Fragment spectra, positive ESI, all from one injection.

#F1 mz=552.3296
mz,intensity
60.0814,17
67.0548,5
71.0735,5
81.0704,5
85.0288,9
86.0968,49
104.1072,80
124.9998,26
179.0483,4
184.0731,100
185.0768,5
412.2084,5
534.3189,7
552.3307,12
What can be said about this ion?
A weak lead: LPC 18:2;O2, C26H50NO9P, [M+H]+. It comes off at 2.6 min.
Peaks:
  60.0814 C3H10N+
  67.0548 C5H7+
  81.0704 C6H9+
  85.0288 C4H5O2+
  86.0968 C5H12N+
  104.1072 C5H14NO+
  124.9998 C2H6O4P+
  184.0731 C5H15NO4P+
  412.2084 C17H35NO8P+
  534.3189 C26H49NO8P+
  552.3307 C26H51NO9P+ precursor

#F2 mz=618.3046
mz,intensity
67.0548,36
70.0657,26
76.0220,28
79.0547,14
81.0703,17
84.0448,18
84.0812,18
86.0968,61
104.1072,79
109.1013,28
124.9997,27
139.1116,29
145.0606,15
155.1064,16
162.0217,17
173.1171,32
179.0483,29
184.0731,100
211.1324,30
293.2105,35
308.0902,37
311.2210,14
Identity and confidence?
Fragments with one fitting formula: 145.0606 C5H9N2O3+, 109.1013 C8H13+, 104.1072 C5H14NO+, 86.0968 C5H12N+, 84.0812 C5H10N+, 84.0448 C4H6NO+, 81.0703 C6H9+, 79.0547 C6H7+, 70.0657 C4H8N+, 67.0548 C5H7+. Possible markers: 104.1072 (choline), 84.0812 (lysine or pipecolate immonium), 84.0448 (glutamate or glutamine fragment). Formula: undetermined. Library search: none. It comes off at 2.6 min.

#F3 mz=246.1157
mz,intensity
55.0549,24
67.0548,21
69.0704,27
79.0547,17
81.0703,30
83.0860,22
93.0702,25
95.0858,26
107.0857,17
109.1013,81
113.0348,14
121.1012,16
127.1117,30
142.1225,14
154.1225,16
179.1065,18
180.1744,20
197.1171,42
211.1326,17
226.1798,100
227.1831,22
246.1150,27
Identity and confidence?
Composition C11H20NO3S+; not identified further. Likely class: Carboxylic acids and derivatives. This scan alone may not settle the call. It comes off at 2.6 min.
Peaks:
  55.0549 C4H7+
  67.0548 C5H7+
  69.0704 C5H9+
  79.0547 C6H7+
  81.0703 C6H9+
  83.0860 C6H11+
  93.0702 C7H9+
  95.0858 C7H11+
  107.0857 C8H11+
  109.1013 C8H13+
  121.1012 C9H13+
  127.1117 C8H15O+
  142.1225 C8H16NO+
  154.1225 C9H16NO+
  179.1065 C11H15O2+
  197.1171 C11H17O3+
  246.1150 C11H20NO3S+ precursor

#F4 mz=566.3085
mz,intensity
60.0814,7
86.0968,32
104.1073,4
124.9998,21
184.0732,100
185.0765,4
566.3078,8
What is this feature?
Fragments with one fitting formula: 86.0968 C5H12N+, 60.0814 C3H10N+. Candidate ion formulas, none certain: C31H45NNaO7+, score 0.27. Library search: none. It comes off at 2.6 min.

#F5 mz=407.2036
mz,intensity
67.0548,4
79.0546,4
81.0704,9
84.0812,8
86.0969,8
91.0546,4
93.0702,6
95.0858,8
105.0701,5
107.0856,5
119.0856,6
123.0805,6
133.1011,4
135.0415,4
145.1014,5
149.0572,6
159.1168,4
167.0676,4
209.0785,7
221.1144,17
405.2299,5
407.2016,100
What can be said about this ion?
Fragments with one fitting formula: 159.1168 C12H15+, 145.1014 C11H13+, 133.1011 C10H13+, 119.0856 C9H11+, 107.0856 C8H11+, 105.0701 C8H9+, 95.0858 C7H11+, 93.0702 C7H9+, 91.0546 C7H7+, 86.0969 C5H12N+, 84.0812 C5H10N+, 81.0704 C6H9+, 79.0546 C6H7+, 67.0548 C5H7+. Possible markers: 91.0546 (benzyl or tropylium), 86.0969 (leucine or isoleucine immonium), 84.0812 (lysine or pipecolate immonium). Formula: undetermined. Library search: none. It comes off at 2.6 min.

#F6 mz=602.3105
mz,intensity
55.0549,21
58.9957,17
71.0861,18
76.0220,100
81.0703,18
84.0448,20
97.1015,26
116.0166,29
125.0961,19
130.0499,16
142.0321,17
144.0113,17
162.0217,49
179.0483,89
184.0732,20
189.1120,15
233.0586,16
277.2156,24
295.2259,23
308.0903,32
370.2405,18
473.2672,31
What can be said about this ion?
C28H48N3O9S+; most likely C28H47N3O9S as [M+H]+. No structure assigned. Likely class: Carboxylic acids and derivatives. It comes off at 2.6 min.
Peaks:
  55.0549 C4H7+
  58.9957 C2H3S+
  71.0861 C5H11+
  76.0220 C2H6NS+
  81.0703 C6H9+
  84.0448 C4H6NO+
  97.1015 C7H13+
  116.0166 C4H6NOS+
  125.0961 C8H13O+
  130.0499 C5H8NO3+
  142.0321 C6H8NOS+
  144.0113 C5H6NO2S+
  162.0217 C5H8NO3S+
  179.0483 C5H11N2O3S+
  184.0732 C9H12O4+•
  189.1120 C9H17O4+
  308.0903 C10H18N3O6S+
  370.2405 C20H36NO3S+

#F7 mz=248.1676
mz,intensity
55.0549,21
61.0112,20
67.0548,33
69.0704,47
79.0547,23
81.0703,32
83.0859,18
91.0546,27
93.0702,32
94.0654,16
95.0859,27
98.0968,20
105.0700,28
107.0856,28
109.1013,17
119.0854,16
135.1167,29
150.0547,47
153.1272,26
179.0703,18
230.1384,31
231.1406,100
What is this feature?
Composition C12H26NO2S+; not identified further. This scan alone may not settle the call. It comes off at 2.5 min.
Peaks:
  55.0549 C4H7+
  61.0112 C2H5S+
  67.0548 C5H7+
  69.0704 C5H9+
  79.0547 C6H7+
  81.0703 C6H9+
  83.0859 C6H11+
  91.0546 C7H7+
  93.0702 C7H9+
  94.0654 C6H8N+
  95.0859 C7H11+
  98.0968 C6H12N+
  105.0700 C8H9+
  107.0856 C8H11+
  109.1013 C8H13+
  119.0854 C9H11+
  135.1167 C10H15+
  153.1272 C10H17O+
  231.1406 C12H23O2S+

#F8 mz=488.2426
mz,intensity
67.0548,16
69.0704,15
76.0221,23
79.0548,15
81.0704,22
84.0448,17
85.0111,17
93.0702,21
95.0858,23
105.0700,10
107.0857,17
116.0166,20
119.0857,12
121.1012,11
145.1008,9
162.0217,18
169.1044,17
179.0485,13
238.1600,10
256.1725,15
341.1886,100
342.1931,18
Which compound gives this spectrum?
Fragments with one fitting formula: 145.1008 C11H13+, 121.1012 C9H13+, 119.0857 C9H11+, 107.0857 C8H11+, 105.0700 C8H9+, 95.0858 C7H11+, 93.0702 C7H9+, 84.0448 C4H6NO+, 81.0704 C6H9+, 79.0548 C6H7+, 69.0704 C5H9+, 67.0548 C5H7+. Possible markers: 84.0448 (glutamate or glutamine fragment). Candidate ion formulas, none certain: C22H38N3O7S+, score 0.09. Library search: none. It comes off at 2.6 min.

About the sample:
Sample origin: Mus musculus
MS platform: Q Exactive Plus
Study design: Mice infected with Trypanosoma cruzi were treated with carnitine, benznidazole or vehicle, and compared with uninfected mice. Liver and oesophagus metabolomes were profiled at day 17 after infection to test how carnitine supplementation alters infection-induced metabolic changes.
Run details: material: liver; treatment: uninfected, no treatment; health: healthy; method: C8 column, positive mode, Q Exactive Plus; strain: C3H/HeJ; time: 17 days after infection
Title: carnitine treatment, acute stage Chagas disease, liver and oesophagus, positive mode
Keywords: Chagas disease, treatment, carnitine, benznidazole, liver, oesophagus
